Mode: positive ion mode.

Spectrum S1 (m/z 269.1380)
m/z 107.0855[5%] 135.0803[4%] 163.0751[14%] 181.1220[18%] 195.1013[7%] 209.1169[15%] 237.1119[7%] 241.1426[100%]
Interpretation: Losses from the precursor: CO to 241.1426, C2H4O2 to 209.1169. Small ions: 107.0855 C8H11+. Retention time: 1106 s.

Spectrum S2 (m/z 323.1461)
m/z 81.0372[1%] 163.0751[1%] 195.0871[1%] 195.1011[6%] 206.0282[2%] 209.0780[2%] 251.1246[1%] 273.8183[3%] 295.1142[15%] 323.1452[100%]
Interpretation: Losses from the precursor: C2H4 to 295.1142. Retention time: 1098 s.

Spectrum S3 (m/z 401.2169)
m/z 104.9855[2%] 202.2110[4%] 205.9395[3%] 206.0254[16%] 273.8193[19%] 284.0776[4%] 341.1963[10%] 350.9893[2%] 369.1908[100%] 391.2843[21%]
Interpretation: Losses from the precursor: CH4O to 369.1908, C2H4O2 to 341.1963. Tentative formulas, best first: C20H33O8+, score 0.09. Retention time: 1237 s.

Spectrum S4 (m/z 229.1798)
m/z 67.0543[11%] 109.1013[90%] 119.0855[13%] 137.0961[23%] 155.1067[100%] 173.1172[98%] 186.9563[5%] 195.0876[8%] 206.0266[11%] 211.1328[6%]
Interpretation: Losses from the precursor: C4H8 to 173.1172. C13H25O3+; most likely C13H24O3 as [M+H]+. No structure assigned. Confidence 0.71. Retention time: 17 s.

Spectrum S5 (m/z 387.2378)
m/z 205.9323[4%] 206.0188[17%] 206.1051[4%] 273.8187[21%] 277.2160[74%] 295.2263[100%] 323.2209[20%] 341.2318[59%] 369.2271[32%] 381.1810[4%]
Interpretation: Losses from the precursor: H2O to 369.2271, CH2O2 to 341.2318, CH2O2 + H2O to 323.2209. C20H35O7+; most likely C20H34O7 as [M+H]+. No structure assigned. Confidence 0.90. Retention time: 1282 s.

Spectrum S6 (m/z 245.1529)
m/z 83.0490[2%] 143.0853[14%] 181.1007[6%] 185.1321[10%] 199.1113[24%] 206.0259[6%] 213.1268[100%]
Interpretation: Losses from the precursor: CH4O to 213.1268, C2H6O to 199.1113, C2H4O2 to 185.1321. C16H21O2+; most likely C16H20O2 as [M+H]+. No structure assigned. Confidence 0.73. Retention time: 1323 s.

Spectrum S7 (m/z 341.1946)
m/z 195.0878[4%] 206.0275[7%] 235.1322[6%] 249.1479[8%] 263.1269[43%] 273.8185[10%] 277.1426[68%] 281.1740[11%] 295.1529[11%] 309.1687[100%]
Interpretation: Losses from the precursor: CH4O to 309.1687, C2H6O to 295.1529, C2H4O2 to 281.1740. Retention time: 1235 s.

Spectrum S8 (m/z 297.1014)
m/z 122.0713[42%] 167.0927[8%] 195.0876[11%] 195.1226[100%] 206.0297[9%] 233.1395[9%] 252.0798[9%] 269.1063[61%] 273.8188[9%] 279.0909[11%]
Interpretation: Losses from the precursor: H2O to 279.0909, CO to 269.1063. Ion formula probably C12H17N4O3S+. Confidence 0.81. Retention time: 75 s.

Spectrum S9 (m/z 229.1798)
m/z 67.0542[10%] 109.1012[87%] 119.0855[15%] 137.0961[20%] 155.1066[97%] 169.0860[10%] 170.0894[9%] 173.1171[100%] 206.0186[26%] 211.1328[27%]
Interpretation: Losses from the precursor: C4H8 to 173.1171. Peaks explained: 173.1171 C9H17O3+, 155.1066 C9H15O2+, 119.0855 C9H11+, 109.1012 C8H13+, 67.0542 C5H7+. Ion formula probably C13H25O3+. Confidence 0.86. Retention time: 790 s.

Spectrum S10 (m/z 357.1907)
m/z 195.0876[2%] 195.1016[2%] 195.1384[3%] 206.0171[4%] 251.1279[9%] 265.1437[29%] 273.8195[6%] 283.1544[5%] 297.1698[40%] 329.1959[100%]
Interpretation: Losses from the precursor: CO to 329.1959, C2H4O2 to 297.1698. Tentative formulas, best first: C18H29O7+, score 0.89. Top candidate: [M+H]+ of C18H28O7. Retention time: 1174 s.

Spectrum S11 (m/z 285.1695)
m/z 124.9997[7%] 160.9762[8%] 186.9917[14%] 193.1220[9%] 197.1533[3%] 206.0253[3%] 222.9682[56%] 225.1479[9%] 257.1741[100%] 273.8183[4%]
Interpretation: Losses from the precursor: CO to 257.1741. Ion formula probably C15H25O5+. The call may need more than this one scan. Confidence 0.68. Retention time: 1193 s.
Chance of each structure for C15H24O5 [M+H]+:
  Dihydroartemisinin, CC1CCC2C(C)C(O)OC3OC4(C)CCC1C32OO4 23%
  other 77%

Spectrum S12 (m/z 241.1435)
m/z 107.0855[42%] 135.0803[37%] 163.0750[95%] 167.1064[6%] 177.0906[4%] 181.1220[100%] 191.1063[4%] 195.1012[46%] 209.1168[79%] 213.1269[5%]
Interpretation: Losses from the precursor: CH4O to 209.1168, C2H4O2 to 181.1220. Ion formula C13H21O4+; adduct and structure open. A better scan would help confirm this. Confidence 0.97. Retention time: 1129 s.

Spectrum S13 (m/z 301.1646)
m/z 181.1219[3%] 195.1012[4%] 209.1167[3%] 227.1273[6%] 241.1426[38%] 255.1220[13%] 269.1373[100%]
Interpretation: Losses from the precursor: CH4O to 269.1373, C2H6O to 255.1220, C2H4O2 to 241.1426. C15H25O6+; most likely C15H24O6 as [M+H]+. No structure assigned. Confidence 0.86. Retention time: 1132 s.

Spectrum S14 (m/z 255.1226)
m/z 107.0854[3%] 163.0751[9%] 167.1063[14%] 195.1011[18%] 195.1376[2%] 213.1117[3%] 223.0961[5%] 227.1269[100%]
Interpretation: Losses from the precursor: CO to 227.1269. C13H19O5+; most likely C13H18O5 as [M+H]+. No structure assigned. Confidence 0.75. Retention time: 976 s.

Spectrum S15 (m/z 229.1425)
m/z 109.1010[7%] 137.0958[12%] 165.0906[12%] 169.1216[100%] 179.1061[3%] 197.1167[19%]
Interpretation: Losses from the precursor: CH4O to 197.1167, C2H4O2 to 169.1216. Main product ions: 197.1167 C11H17O3+, 169.1216 C10H17O2+. C12H21O4+; most likely C12H20O4 as [M+H]+. No structure assigned. Confidence 0.77. Retention time: 988 s.

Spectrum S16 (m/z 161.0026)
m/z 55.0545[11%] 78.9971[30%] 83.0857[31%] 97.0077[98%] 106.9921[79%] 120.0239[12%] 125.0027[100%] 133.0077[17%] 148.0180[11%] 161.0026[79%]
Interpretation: Losses from the precursor: CO to 133.0077. Retention time: 249 s.

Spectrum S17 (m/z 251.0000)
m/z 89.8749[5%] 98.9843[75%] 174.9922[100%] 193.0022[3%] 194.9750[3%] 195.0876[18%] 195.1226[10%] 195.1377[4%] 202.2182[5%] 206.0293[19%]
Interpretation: Ion formula probably C6H14Cl2O4P+. Retention time: 33 s.

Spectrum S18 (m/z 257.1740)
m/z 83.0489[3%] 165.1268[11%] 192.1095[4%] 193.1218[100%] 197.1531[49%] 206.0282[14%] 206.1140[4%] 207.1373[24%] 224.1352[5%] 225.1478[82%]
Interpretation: Losses from the precursor: CH4O to 225.1478, C2H4O2 to 197.1531. Ion formula probably C14H25O4+. Confidence 0.62. Retention time: 1189 s.

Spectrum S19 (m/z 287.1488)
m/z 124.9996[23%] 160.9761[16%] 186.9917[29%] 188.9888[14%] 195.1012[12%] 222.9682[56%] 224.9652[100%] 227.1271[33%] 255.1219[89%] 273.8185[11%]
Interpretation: Losses from the precursor: CH4O to 255.1219, C2H4O2 to 227.1271. Retention time: 984 s.

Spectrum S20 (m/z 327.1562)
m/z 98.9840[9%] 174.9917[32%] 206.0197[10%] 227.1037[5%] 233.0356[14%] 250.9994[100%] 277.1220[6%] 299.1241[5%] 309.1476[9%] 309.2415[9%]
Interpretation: Ion formula probably C18H24NaO4+. This ion alone may not settle the call. Much of the strong signal is not assigned to this ion. Retention time: 1340 s.

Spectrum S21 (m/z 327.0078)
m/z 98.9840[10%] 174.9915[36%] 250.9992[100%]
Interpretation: C9H19Cl3O4P+; most likely C9H18Cl3O4P as [M+H]+. No structure assigned. Confidence 0.73. Retention time: 1075 s.
Chance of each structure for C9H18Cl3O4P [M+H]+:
  Tris(1-chloro-2-propyl)phosphate, CC(CCl)OP(=O)(OC(C)CCl)OC(C)CCl 30%
  bis(1-chloropropan-2-yl) 2-chloropropyl phosphate, CC(Cl)COP(=O)(OC(C)CCl)OC(C)CCl 3%
  other 67%

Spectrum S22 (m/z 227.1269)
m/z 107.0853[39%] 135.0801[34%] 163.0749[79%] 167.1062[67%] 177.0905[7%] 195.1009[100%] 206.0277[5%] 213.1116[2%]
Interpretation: Losses from the precursor: C2H4O2 to 167.1062. C12H19O4+; most likely C12H18O4 as [M+H]+. No structure assigned. Confidence 0.81. Retention time: 977 s.
Chance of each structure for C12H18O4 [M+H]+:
  COC(=O)C1CC(C)=C(C)CC1C(=O)OC 16%
  COC(=O)C1C2CCC(C2)C1(C)C(=O)OC 3%
  other 81%

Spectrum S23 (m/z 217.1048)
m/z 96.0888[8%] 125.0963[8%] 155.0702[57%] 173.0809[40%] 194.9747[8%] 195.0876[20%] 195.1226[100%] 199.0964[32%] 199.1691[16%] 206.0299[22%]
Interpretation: Small ions: 173.0809 C8H13O4+. Retention time: 78 s.

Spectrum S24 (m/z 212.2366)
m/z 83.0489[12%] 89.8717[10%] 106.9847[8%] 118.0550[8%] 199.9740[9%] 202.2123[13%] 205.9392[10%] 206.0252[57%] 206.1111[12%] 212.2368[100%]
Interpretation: Unassigned. Retention time: 1313 s.

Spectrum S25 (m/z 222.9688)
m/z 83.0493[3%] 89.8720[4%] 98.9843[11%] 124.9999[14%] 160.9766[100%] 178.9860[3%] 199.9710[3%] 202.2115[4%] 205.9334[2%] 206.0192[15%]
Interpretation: Ion formula C4H10Cl2O4P+; adduct and structure open. May be an in-source fragment. Retention time: 1258 s.

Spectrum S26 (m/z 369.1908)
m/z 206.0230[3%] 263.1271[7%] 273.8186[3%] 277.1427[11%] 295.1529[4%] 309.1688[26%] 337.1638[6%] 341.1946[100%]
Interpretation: Losses from the precursor: CO to 341.1946, C2H4O2 to 309.1688. Ion formula probably C19H29O7+. Retention time: 1234 s.

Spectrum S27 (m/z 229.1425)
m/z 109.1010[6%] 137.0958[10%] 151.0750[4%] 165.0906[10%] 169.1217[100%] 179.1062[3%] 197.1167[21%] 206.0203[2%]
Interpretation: Losses from the precursor: CH4O to 197.1167, C2H4O2 to 169.1217. C12H21O4+; most likely C12H20O4 as [M+H]+. No structure assigned. Confidence 0.77. Retention time: 1028 s.

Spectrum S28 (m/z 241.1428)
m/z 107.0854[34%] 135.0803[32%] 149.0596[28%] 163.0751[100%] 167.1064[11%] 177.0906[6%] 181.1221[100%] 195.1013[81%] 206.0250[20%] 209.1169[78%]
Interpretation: Losses from the precursor: CH4O to 209.1169, C2H4O2 to 181.1221. Small ions: 135.0803 C9H11O+, 107.0854 C8H11+. Retention time: 1181 s.

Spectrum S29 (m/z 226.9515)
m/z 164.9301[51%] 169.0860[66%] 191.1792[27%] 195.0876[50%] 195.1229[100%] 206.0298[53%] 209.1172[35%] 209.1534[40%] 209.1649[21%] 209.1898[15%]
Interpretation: Not annotated. Retention time: 70 s.

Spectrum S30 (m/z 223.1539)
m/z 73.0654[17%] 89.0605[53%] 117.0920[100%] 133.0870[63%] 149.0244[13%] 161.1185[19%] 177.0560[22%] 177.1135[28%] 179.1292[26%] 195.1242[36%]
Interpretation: Ion formula probably C10H23O5+. The call may need more than this one scan. Retention time: 330 s.

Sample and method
MS platform: LTQ Orbitrap
Run type: blank
Project: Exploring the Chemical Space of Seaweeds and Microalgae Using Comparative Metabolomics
Tags: microalgae, seaweed, comparative metabolomics, chemical diversity
